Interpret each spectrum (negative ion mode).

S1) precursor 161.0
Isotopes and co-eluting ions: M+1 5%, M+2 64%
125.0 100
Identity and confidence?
Composition C6H3Cl2O-; not identified further. Possibly formed in the source. Elutes at 29.8 min. Collision energy 35.

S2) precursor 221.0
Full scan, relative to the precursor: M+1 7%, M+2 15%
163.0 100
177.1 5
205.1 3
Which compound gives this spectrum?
Composition C8H5Cl2O3-; not identified further. The selected precursor is its M+2 isotope peak. Elutes at 29.9 min. Collision energy 35.

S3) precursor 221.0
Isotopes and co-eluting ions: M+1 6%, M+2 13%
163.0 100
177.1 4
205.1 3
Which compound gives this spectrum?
Composition C8H5Cl2O3-; not identified further. The selected precursor is its M+2 isotope peak. Elutes at 29.8 min. Collision energy 35.

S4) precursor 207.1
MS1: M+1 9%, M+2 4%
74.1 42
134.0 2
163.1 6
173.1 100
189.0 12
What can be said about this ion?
Ion formula probably C10H11N2OS-. Possibly formed in the source. Elutes at 29.8 min. Collision energy 35.

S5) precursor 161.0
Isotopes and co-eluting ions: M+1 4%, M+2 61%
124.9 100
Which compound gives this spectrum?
Composition C6H3Cl2O-; not identified further. Possibly formed in the source. Elutes at 29.8 min. Collision energy 35.

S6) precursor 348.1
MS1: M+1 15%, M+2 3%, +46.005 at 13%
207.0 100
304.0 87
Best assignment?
[M-H]- of C16H19N3O4S; a weak lead is Ampicillin, CC1(C)SC2C(NC(=O)C(N)c3ccccc3)C(=O)N2C1C(=O)O or something close to it. A better scan would help confirm this. Elutes at 29.9 min. Collision energy 35.
Chance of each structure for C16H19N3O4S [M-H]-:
Ampicillin, CC1(C)SC2C(NC(=O)C(N)c3ccccc3)C(=O)N2C1C(=O)O 0.56
CC1(C)SC2CN(NC(=O)Cc3ccccc3)C(=O)N2C1C(=O)O 0.06
Penicillin T, CC1(C)SC2C(NC(=O)Cc3ccc(N)cc3)C(=O)N2C1C(=O)O 0.06
cephradine, CC1=C(C(=O)O)N2C(=O)C(NC(=O)C(N)C3=CCC=CC3)C2SC1 0.04
something else 0.28

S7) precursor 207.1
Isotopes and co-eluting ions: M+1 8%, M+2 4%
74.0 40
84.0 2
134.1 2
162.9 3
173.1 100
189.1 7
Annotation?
Ion formula probably C10H11N2OS-. Possibly formed in the source. Elutes at 29.8 min. Collision energy 35.

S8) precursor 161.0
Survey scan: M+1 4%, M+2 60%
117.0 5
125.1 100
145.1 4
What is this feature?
Ion formula probably C6H3Cl2O-. Possibly formed in the source. Elutes at 29.9 min. Collision energy 35.

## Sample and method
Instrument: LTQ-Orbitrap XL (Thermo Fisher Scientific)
Sample metadata: blank or medium control
Project: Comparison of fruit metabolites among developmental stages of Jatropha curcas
